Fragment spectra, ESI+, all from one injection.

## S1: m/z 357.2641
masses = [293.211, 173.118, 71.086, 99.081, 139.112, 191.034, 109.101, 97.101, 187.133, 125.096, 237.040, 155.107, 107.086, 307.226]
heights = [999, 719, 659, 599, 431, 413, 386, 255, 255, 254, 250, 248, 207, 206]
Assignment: Ion formula probably C20H37O5+. Another ion of the same compound would help confirm this. (p = 0.81). Retention time: 757 s.

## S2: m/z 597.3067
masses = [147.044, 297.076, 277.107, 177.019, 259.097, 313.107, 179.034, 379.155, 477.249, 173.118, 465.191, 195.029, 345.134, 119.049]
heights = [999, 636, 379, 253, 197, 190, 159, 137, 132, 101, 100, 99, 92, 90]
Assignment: Likely formula C34H44O9 ([M+H]+, ion C34H45O9+). (p = 0.73). Retention time: 747 s.

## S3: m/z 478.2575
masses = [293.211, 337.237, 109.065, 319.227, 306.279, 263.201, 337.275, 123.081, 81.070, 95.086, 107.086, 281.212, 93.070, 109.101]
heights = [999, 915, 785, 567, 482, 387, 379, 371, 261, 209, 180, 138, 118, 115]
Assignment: Precursor loses C2H8NO4P to 337.237. By mass alone: 123.081 C8H11O+, 109.065 C7H9O+, 107.086 C8H11+, 95.086 C7H11+, 81.070 C6H9+. Candidate ion formulas, none certain: C22H41NO8P+ 0.29. Retention time: 755 s.

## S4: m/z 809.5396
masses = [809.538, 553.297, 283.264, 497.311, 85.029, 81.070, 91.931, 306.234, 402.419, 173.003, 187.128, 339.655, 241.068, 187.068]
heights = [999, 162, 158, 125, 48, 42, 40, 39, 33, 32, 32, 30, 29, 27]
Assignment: By mass alone: 85.029 C4H5O2+, 81.070 C6H9+. Retention time: 918 s.

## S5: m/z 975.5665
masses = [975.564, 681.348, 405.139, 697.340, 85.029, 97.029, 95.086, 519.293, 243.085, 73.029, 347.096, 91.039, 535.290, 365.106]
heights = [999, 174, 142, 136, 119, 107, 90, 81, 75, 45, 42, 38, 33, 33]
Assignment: By mass alone: 97.029 C5H5O2+, 95.086 C7H11+, 91.039 C3H7O3+, 85.029 C4H5O2+, 73.029 C3H5O2+. Retention time: 841 s.

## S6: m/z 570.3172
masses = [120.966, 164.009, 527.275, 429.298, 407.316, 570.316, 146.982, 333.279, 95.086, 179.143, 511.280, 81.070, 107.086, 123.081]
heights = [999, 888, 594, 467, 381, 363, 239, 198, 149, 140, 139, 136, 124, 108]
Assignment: Precursor loses C2H8NO4P to 429.298. Main product ions: 527.275 C25H45NaO8P+, 407.316 C25H43O4+, 164.009 C2H8NNaO4P+, 146.982 C2H5NaO4P+. The ion is C27H50NNaO8P+. Likely class: Glycerophospholipids. (p = 1.00). Retention time: 787 s.

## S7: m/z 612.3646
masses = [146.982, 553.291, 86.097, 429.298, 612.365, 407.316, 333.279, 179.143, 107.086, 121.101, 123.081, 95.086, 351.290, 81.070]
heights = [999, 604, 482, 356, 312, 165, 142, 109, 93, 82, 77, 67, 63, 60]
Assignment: Precursor loses C3H9N to 553.291. Probably PC 22:2, C30H56NO8P, as [M+Na]+. (p = 0.89). Retention time: 793 s.

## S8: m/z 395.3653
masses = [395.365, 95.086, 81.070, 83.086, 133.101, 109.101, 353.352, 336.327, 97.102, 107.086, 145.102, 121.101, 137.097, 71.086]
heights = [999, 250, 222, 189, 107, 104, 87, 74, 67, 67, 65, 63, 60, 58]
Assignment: By mass alone: 133.101 C10H13+, 109.101 C8H13+, 95.086 C7H11+, 83.086 C6H11+, 81.070 C6H9+. Candidate ion formulas, none certain: C24H47N2O2+ 0.41. Retention time: 874 s.

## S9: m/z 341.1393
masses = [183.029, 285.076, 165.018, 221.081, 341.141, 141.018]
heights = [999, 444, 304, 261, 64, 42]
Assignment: Precursor loses C4H8 to 285.076. [M+H]+ of C20H20O5; probably 6-Prenylnaringenin, CC(C)=CCc1c(O)cc2c(c1O)C(=O)CC(c1ccc(O)cc1)O2 or a near isomer. Likely class: Flavonoids. (p = 0.88). Retention time: 754 s.
Candidates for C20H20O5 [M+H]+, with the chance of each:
8-Prenylnaringenin, CC(C)=CCc1c(O)cc(O)c2c1OC(c1ccc(O)cc1)CC2=O (0.30)
6-Prenylnaringenin, CC(C)=CCc1c(O)cc2c(c1O)C(=O)CC(c1ccc(O)cc1)O2 (0.21)
something else (0.49)

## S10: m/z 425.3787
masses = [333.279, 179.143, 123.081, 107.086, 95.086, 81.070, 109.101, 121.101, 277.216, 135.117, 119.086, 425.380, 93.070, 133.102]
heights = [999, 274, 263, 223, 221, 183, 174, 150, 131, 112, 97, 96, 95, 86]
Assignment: The ion is C30H49O+. (p = 0.99). Retention time: 854 s.

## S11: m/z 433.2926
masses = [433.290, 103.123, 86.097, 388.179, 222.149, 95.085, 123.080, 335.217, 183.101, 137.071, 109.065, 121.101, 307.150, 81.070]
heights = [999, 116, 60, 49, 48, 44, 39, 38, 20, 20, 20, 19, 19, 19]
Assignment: By mass alone: 121.101 C9H13+, 103.123 C5H15N2+, 95.085 C7H11+, 86.097 C5H12N+, 81.070 C6H9+. Retention time: 821 s.

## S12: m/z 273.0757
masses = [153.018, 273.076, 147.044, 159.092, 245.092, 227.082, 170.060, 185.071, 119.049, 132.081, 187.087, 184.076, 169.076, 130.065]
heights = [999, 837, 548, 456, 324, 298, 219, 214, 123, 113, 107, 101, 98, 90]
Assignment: Main product ions: 153.018 C7H5O4+, 147.044 C9H7O2+, 119.049 C8H7O+. [M+H]+ of C15H12O5; probably naringenin, O=C1CC(c2ccc(O)cc2)Oc2cc(O)cc(O)c21 or a near isomer. Retention time: 934 s.

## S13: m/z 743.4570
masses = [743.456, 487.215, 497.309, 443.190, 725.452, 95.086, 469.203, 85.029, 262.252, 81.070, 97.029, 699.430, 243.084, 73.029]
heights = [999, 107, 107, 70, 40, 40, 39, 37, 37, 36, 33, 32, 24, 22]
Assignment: By mass alone: 97.029 C5H5O2+, 95.086 C7H11+, 85.029 C4H5O2+, 81.070 C6H9+, 73.029 C3H5O2+. Retention time: 808 s.

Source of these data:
Organism: Solanum lycopersicum
MS platform: Q Exactive
Study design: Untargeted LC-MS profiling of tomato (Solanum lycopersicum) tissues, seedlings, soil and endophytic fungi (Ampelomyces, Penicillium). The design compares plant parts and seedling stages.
Sample: material: Core; extract: methanol-water (1:1); method: Scherzo column, positive ESI, Q Exactive
Title: Tomato Endophyte Positive Mode
Keywords: Tomato, Endophyte
MassIVE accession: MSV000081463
